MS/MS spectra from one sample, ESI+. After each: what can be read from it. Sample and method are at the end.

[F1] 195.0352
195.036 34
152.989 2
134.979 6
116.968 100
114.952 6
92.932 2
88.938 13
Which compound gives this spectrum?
Reads as inorganic or metal-containing ion. (p = 0.80). tR 11.3 min.

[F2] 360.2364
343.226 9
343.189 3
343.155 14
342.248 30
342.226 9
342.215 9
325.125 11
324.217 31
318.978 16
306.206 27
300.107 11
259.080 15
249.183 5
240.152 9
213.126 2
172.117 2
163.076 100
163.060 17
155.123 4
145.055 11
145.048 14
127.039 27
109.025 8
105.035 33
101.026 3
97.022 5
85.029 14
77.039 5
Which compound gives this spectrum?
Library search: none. No confident formula. Precursor loses 2 H2O to 324.217, 3 H2O to 306.206. Small ions: 85.029 C4H5O2+, 77.039 C6H5+. tR 11.4 min.

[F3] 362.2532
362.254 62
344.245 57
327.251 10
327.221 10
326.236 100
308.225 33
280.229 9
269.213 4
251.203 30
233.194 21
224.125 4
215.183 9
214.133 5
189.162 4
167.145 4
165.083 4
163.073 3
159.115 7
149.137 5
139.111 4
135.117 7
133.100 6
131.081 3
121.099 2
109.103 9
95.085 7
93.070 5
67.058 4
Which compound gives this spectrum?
Ion formula probably C18H36NO6+. This scan alone may not settle the call. tR 8.6 min.

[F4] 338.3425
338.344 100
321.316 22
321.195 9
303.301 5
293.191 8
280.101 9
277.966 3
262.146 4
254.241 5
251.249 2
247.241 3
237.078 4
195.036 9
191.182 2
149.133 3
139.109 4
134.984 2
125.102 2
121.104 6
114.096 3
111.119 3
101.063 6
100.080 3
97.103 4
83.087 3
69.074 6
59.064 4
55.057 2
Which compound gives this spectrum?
Ion formula C22H44NO+; adduct and structure open. This scan alone may not settle the call. tR 10.9 min.

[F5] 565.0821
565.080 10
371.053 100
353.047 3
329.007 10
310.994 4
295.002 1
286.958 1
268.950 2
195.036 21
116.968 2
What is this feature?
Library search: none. Candidate ion formulas, none certain: C27H22N2O8PS+ (100% of fragment height); C16H27N2O16P2+ (94% of fragment height). tR 8.3 min.

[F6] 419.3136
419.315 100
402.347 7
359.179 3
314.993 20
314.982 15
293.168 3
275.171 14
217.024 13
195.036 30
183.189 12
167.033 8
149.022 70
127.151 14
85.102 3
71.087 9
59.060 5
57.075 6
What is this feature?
Ion formula C26H43O4+; adduct and structure open. This scan alone may not settle the call. tR 11.4 min.

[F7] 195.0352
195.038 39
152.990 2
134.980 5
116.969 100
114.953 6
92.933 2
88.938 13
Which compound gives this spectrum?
Reads as inorganic or metal-containing ion. (p = 0.80). tR 9.8 min.

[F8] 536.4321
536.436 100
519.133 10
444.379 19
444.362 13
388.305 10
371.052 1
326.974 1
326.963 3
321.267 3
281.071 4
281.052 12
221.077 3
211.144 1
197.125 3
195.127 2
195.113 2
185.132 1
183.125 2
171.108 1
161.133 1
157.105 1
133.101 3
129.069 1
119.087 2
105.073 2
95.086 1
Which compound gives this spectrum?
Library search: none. No confident formula. Small ions: 133.101 C10H13+, 129.069 C10H9+. tR 9.9 min.

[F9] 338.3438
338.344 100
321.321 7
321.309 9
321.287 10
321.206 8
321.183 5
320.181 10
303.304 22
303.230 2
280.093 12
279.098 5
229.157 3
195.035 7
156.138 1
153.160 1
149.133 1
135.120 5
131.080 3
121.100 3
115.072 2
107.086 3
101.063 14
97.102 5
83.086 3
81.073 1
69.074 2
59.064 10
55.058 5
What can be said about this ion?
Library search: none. No confident formula. Small ions: 107.086 C8H11+, 97.102 C7H13+, 83.086 C6H11+. tR 8.5 min.

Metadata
Organism or sample type: Homo sapiens
Method: positive mode
Material: serum
Treatment: before aromatase inhibitor therapy
Time: baseline
Clinical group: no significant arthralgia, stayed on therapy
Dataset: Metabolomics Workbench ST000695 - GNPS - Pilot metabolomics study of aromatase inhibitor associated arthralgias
